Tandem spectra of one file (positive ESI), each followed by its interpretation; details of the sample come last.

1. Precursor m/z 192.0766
strong (>30%): 192.0768 [C9H10N3O2+ (precursor)] 150.0663 [C7H8N3O+]
medium (5-30%): 149.0585 [C7H7N3O+•]
weak (<5%): 173.0121 165.0549 147.0441 146.0964 56.9653
Which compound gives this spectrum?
Likely formula C9H9N3O2 ([M+H]+, ion C9H10N3O2+). Confidence 0.84. Elutes at 0.4 min.
Possible structures for C9H9N3O2 [M+H]+ (probability): CC(=O)Cc1cnc2cc[nH]c(=O)n12 (in silico): 0.14; N-(2-oxo-1,3-dihydrobenzimidazol-5-yl)acetamide, CC(=O)Nc1ccc2[nH]c(=O)[nH]c2c1: 0.03; something else: 0.83

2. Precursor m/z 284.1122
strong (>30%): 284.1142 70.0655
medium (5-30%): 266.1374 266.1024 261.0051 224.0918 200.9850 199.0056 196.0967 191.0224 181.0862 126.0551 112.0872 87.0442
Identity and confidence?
Mass differences fit H2O to 266.1024, C2H4O2 to 224.0918. Low-mass fragments fit 126.0551 C6H8NO2+, 112.0872 C5H10N3+, 87.0442 C4H7O2+, 70.0655 C4H8N+. Possible markers: 70.0655 (proline immonium). No confident formula. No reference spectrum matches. Elutes at 0.5 min.

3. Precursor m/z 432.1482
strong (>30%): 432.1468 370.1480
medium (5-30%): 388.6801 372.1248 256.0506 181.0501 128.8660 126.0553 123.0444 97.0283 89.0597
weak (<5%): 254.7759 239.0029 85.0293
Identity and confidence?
Low-mass fragments fit 126.0553 C6H8NO2+, 123.0444 C7H7O2+, 97.0283 C5H5O2+, 89.0597 C4H9O2+. Possible markers: 89.0597 (polyethylene glycol unit). No confident formula. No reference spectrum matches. Elutes at 0.5 min.

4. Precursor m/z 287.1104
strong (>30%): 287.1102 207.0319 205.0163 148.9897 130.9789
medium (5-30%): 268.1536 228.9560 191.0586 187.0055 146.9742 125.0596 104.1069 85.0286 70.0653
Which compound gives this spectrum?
Low-mass fragments fit 125.0596 C7H9O2+, 104.1069 C5H14NO+, 85.0286 C4H5O2+, 70.0653 C4H8N+. No confident formula. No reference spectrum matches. Elutes at 0.6 min.

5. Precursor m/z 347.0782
strong (>30%): 207.0317 [C10H8ClN2O+] 205.0159 [C10H6ClN2O+] 148.9898 130.9792
medium (5-30%): 347.0779 [C17H16ClN2O4+ (precursor)] 231.0322 [C12H8ClN2O+] 215.0894 213.0211 [C12H6ClN2+] 189.0212 [C10H6ClN2+] 187.0052 164.9846 146.9741 123.0442 [C7H7O2+] 72.9374
Best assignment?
Best ion formula, uncertain: C17H16ClN2O4+. Confidence 0.51. Elutes at 0.6 min.

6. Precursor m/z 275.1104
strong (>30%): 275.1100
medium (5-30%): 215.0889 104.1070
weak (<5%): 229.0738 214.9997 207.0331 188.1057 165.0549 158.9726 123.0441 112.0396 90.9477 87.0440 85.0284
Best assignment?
Mass differences fit C2H4O2 to 215.0889. Low-mass fragments fit 123.0441 C7H7O2+, 112.0396 C5H6NO2+, 104.1070 C5H14NO+, 87.0440 C4H7O2+, 85.0284 C4H5O2+. Possible markers: 104.1070 (choline). No confident formula. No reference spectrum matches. Elutes at 0.6 min.

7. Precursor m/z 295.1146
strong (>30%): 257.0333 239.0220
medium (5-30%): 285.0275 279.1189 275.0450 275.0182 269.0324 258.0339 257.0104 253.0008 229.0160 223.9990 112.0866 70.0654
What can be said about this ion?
Low-mass fragments fit 112.0866 C5H10N3+, 70.0654 C4H8N+. Possible markers: 70.0654 (proline immonium). No confident formula. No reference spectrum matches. Elutes at 0.8 min.

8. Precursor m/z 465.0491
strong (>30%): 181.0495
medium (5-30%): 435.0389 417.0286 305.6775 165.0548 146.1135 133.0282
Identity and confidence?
Candidate ion formulas, none certain: C21H13N4O7S+, score 0.08. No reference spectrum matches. Elutes at 0.8 min.

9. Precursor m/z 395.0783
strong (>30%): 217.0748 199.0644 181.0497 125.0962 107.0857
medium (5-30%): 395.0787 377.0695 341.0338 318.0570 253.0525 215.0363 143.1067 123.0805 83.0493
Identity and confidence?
Low-mass fragments fit 143.1067 C8H15O2+, 125.0962 C8H13O+, 123.0805 C8H11O+, 107.0857 C8H11+, 83.0493 C5H7O+. Candidate ion formulas, none certain: C17H16N4NaO4S+, score 0.10. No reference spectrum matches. Elutes at 0.8 min.

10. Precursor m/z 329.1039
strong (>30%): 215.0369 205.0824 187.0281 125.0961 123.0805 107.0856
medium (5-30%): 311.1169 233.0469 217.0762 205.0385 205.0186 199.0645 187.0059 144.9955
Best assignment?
Low-mass fragments fit 125.0961 C8H13O+, 123.0805 C8H11O+, 107.0856 C8H11+. No confident formula. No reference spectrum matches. Elutes at 0.8 min.

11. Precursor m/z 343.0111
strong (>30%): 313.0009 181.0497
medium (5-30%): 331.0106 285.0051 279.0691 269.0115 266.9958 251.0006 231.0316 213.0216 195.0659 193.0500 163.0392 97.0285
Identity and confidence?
Mass differences fit CH2O to 313.0009. Low-mass fragments fit 97.0285 C5H5O2+. Candidate ion formulas, none certain: C13H14Cl2NaO5+, score 0.09. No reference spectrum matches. Elutes at 1.1 min.

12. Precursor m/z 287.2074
strong (>30%): 287.2071 [C13H27N4O3+ (precursor)] 241.0738 182.1541 [C11H20NO+] 104.1069 [C5H14NO+]
medium (5-30%): 259.0854 228.1604 [C12H22NO3+] 203.0594 184.1693 [C11H22NO+] 130.0976 [C5H12N3O+] 114.1025 [C5H12N3+] 99.0808 [C6H11O+] 72.0811 [C4H10N+] 70.0654 [C4H8N+] 60.0561
What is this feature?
Likely formula C13H26N4O3 ([M+H]+, ion C13H27N4O3+). Confidence 0.75. Elutes at 1.3 min.

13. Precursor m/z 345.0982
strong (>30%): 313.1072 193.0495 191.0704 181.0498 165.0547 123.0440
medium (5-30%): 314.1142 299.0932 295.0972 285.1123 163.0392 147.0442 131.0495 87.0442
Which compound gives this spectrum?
Low-mass fragments fit 123.0440 C7H7O2+, 87.0442 C4H7O2+. No confident formula. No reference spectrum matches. Elutes at 1.8 min.

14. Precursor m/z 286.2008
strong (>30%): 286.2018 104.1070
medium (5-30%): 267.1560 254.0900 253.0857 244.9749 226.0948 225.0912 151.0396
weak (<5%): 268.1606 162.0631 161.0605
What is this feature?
Best ion formula, uncertain: C15H28NO4+. Elutes at 1.9 min.

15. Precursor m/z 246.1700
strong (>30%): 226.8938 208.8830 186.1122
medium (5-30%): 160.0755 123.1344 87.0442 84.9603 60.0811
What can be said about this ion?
Best ion formula, uncertain: C12H24NO4+. Elutes at 1.9 min.

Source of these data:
Instrument: Q Exactive
Method: C18 RP-UHPLC Q Exactive positive
Run type: blank
Project: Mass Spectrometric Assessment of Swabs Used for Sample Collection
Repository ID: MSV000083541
